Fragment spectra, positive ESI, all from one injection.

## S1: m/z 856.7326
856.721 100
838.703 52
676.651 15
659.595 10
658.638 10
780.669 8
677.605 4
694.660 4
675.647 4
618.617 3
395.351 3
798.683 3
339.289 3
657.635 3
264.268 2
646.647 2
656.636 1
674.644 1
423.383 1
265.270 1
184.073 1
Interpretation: Ion formula probably C54H98NO6+. This scan alone may not settle the call. Confidence 0.70. Elutes at 493 s.

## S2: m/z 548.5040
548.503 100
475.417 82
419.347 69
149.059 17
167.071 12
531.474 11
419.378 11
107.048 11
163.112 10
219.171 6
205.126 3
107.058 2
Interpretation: The ion is C35H66NO3+. This scan alone may not settle the call. Elutes at 495 s.

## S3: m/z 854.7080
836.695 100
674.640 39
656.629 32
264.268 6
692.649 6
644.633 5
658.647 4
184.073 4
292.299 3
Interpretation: Precursor loses H2O to 836.695. Tentatively the lipid HexCer 44:2;O3 (C50H95NO9, [M+H]+). Confidence 0.51. Elutes at 495 s.

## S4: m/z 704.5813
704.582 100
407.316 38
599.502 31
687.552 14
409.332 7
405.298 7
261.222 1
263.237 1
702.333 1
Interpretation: Likely formula C43H74O6 ([M+NH4]+, ion C43H78NO6+). Likely class: Glycerolipids. Confidence 0.98. Elutes at 498 s.

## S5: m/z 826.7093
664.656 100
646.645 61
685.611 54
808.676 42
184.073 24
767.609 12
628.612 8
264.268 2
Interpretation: Precursor loses C6H10O5 to 664.656, C6H12O6 to 646.645. Likely the lipid HexCer 43:1;O2 (C49H95NO8, [M+H]+). Confidence 0.85. Elutes at 502 s.

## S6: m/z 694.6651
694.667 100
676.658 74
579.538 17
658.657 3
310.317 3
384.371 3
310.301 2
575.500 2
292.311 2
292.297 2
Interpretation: Likely inorganic or metal-containing ion. This scan alone may not settle the call. Confidence 0.78. Elutes at 513 s.

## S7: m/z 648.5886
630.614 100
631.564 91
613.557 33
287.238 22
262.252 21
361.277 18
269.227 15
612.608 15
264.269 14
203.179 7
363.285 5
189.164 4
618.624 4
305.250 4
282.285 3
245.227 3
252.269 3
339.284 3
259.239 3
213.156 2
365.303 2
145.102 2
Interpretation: Precursor loses NH3 to 631.564. The ion is C41H78NO4+. Likely class: Glycerolipids. Confidence 0.97. Elutes at 515 s.

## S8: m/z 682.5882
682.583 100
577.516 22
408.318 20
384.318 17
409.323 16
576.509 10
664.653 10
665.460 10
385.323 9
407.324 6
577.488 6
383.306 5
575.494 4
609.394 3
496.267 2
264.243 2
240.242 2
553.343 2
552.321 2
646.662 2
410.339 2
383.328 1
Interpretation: Ion formula probably C41H78NO6+. The selected precursor is its M+2 isotope peak. Elutes at 515 s.

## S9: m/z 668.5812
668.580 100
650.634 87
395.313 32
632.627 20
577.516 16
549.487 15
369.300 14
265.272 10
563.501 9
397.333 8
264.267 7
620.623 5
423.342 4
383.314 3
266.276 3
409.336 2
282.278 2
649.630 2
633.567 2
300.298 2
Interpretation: Precursor loses C3H9NO2 to 577.516. Ion formula probably C40H78NO6+. This spectrum alone may not be enough to confirm it. Elutes at 520 s.

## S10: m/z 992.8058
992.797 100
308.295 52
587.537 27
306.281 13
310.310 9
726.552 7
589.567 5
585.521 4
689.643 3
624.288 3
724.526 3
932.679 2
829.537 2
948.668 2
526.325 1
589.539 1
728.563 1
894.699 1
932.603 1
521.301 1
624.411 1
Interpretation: Likely formula C59H110NO8P ([M+H]+, ion C59H111NO8P+). Likely class: Glycerophospholipids. Confidence 0.75. Elutes at 522 s.
Ranked candidates for C59H110NO8P [M+H]+: CCCCC=CCCCCCCCCCCCCOCC(COP(=O)(O)OCCNC(=O)CCCCCCCC=CCCCCCCCC)OC(=O)CCCCCCCC=CCC=CCCCCC 0.30 | other 0.70

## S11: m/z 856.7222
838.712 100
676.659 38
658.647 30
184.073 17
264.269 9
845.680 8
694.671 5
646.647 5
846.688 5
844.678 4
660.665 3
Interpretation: Precursor loses H2O to 838.712, C6H12O6 to 676.659. Tentatively the lipid HexCer 44:1;O3 (C50H97NO9, [M+H]+). Confidence 0.50. Elutes at 523 s.

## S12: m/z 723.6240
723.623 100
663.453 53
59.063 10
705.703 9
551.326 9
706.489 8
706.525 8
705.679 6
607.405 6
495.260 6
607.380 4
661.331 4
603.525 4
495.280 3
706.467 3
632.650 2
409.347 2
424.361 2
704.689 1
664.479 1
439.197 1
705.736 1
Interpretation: Ion formula probably C43H83N2O6+. Another ion of the same compound would help confirm this. Elutes at 536 s.

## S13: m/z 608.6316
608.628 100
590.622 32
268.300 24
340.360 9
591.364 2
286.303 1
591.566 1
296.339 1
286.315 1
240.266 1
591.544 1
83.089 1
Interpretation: Precursor loses H2O to 590.622. Ranked ion formulas (unconfirmed): C40H82NO2+ (48% of fragment height). Top candidate: [M+H]+ of C40H81NO2. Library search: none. Elutes at 540 s.

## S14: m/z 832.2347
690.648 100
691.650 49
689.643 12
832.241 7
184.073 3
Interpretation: Likely siloxane background ion. This scan alone may not settle the call. Confidence 0.93. Elutes at 541 s.

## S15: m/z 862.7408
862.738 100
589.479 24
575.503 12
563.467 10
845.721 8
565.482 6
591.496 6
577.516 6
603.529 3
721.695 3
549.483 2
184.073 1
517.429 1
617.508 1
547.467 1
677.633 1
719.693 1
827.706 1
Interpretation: Ion formula probably C53H98NO7+. Elutes at 561 s.

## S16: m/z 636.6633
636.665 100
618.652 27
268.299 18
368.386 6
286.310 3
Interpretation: Precursor loses H2O to 618.652. Tentatively N-[(2S,3R)-3-hydroxyoctadecan-2-yl]tetracosanamide, CCCCCCCCCCCCCCCCCCCCCCCC(=O)NC(C)C(O)CCCCCCCCCCCCCCC or a related isomer (C42H85NO2, [M+H]+). Confidence 0.53. Elutes at 563 s.
Ranked candidates for C42H85NO2 [M+H]+: N-[(2S,3R)-3-hydroxyoctadecan-2-yl]tetracosanamide, CCCCCCCCCCCCCCCCCCCCCCCC(=O)NC(C)C(O)CCCCCCCCCCCCCCC 0.53 | N-(1-hydroxyoctadecan-2-yl)tetracosanamide, CCCCCCCCCCCCCCCCCCCCCCCC(=O)NC(CO)CCCCCCCCCCCCCCCC 0.05 | other 0.42

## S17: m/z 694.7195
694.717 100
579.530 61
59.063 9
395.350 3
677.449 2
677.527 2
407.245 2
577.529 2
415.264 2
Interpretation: Likely inorganic or metal-containing ion. Confidence 0.80. Elutes at 563 s.

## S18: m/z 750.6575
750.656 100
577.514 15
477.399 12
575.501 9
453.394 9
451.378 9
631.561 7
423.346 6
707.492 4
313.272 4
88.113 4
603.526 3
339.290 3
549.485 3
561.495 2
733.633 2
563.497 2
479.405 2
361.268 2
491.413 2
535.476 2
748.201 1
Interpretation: Precursor loses NH3 to 733.633. Ion formula probably C46H88NO6+. This scan alone may not settle the call. Elutes at 568 s.

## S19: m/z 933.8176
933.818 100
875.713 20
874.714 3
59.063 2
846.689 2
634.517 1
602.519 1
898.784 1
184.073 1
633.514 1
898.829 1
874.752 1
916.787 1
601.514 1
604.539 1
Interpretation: Ion formula probably C57H109N2O7+. Another ion of the same compound would help confirm this. Elutes at 569 s.

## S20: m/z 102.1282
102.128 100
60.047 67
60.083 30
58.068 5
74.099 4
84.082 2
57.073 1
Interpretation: Ion formula probably C6H16N+. Elutes at 575 s.

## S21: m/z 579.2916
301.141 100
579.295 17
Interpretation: Ion formula probably C32H44NaO8+. Confidence 0.84. Elutes at 576 s.

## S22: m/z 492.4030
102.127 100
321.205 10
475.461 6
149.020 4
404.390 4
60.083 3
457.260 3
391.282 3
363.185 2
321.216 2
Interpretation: Small ions: 102.127 C6H16N+. Ranked ion formulas (unconfirmed): C30H54NO4+ (50% of fragment height). Top candidate: [M+H]+ of C30H53NO4. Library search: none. Elutes at 578 s.

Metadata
Source: Mus musculus
Sample: material: sciatic nerve; strain: C57BL/6; treatment: high-fat diet plus streptozotocin; time: 24 weeks of age
Study: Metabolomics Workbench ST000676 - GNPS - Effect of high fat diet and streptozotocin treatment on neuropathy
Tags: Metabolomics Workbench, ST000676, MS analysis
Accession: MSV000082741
